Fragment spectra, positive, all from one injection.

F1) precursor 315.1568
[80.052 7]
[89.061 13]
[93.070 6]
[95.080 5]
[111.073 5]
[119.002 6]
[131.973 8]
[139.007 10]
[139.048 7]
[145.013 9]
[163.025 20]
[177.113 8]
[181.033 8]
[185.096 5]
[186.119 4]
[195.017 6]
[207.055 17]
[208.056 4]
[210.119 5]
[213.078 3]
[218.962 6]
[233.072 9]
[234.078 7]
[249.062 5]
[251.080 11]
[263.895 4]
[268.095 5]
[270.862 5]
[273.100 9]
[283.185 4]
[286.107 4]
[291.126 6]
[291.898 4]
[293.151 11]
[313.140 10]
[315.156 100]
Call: Fragments with one fitting formula: 145.013 C5H5O5+, 93.070 C7H9+. It comes off at 76 s.

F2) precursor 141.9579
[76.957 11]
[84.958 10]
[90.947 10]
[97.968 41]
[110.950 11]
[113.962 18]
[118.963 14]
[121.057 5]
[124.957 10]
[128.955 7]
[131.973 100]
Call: Likely inorganic or metal-containing ion. Estimated probability 0.80. It comes off at 88 s.

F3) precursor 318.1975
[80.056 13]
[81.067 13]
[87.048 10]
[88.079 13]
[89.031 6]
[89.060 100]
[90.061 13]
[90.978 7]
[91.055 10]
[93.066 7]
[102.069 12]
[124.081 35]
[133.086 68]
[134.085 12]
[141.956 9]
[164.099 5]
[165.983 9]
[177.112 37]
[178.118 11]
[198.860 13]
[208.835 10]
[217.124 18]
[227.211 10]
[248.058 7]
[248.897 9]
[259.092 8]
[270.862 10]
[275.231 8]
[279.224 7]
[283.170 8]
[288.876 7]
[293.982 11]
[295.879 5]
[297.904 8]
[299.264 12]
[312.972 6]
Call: Fragments with one fitting formula: 89.060 C4H9O2+. Commonly read as 89.060 (polyethylene glycol unit), though other structures fit. It comes off at 98 s.

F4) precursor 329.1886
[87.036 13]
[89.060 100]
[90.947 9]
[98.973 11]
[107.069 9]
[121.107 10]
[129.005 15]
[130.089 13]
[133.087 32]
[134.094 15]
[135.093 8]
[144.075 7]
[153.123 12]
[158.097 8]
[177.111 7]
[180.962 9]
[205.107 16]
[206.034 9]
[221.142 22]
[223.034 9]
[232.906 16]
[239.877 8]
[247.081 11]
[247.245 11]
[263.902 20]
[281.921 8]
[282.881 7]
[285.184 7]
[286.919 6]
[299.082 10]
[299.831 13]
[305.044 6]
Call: Fragments with one fitting formula: 107.069 C4H11O3+, 89.060 C4H9O2+. Commonly read as 89.060 (polyethylene glycol unit), though other structures fit. It comes off at 99 s.

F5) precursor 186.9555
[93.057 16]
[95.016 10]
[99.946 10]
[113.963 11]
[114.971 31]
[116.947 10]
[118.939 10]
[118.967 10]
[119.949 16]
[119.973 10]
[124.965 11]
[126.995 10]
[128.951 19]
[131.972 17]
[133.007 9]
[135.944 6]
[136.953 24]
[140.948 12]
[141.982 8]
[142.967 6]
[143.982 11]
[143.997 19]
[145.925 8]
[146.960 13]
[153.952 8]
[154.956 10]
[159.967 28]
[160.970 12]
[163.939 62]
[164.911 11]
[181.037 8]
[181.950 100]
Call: Likely inorganic or metal-containing ion. Estimated probability 0.80. It comes off at 112 s.

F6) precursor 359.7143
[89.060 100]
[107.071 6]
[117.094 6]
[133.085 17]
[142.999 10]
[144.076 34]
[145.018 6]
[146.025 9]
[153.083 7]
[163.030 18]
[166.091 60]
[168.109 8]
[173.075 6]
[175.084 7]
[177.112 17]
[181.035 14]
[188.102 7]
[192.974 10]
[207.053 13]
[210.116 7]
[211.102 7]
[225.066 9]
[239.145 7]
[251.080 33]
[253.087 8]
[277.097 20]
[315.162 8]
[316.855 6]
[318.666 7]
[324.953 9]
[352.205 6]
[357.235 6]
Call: Fragments with one fitting formula: 144.076 C5H10N3O2+, 107.071 C4H11O3+, 89.060 C4H9O2+. Commonly read as 89.060 (polyethylene glycol unit), though other structures fit. It comes off at 129 s.

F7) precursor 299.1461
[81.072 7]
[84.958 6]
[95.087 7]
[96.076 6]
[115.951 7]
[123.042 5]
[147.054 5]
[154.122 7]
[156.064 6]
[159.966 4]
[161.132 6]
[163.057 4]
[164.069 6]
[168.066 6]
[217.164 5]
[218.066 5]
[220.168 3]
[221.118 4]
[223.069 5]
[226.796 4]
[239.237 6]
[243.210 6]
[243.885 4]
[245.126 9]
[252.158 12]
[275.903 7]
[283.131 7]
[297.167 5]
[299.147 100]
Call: Best ion formula, uncertain: C13H24NaO6+. This spectrum alone may not be enough to confirm it. It comes off at 147 s.

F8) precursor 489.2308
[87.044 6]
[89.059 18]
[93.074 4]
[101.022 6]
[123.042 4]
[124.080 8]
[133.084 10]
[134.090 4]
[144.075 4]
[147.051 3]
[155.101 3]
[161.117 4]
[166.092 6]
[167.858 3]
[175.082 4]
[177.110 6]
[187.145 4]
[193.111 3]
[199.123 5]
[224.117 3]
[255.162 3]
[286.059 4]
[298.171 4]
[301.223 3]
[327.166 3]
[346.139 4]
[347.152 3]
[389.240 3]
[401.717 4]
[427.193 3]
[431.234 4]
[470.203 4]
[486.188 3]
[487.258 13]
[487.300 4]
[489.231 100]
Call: Fragments with one fitting formula: 144.075 C5H10N3O2+, 89.059 C4H9O2+, 87.044 C4H7O2+. Commonly read as 89.059 (polyethylene glycol unit), though other structures fit. It comes off at 161 s.

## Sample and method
Organism or sample type: Homo sapiens
MS platform: maXis
Preparation in this study: Fecal swab heads extracted with 90% ethanol-water, sonicated, dried and resuspended; reverse-phase C18 UHPLC on Bruker Impact HD qTOF, positive ESI, data-dependent MS/MS.
Extract: 90% ethanol-water
Material: feces (swab extract)
Dataset: AMG Veg 500 09222016
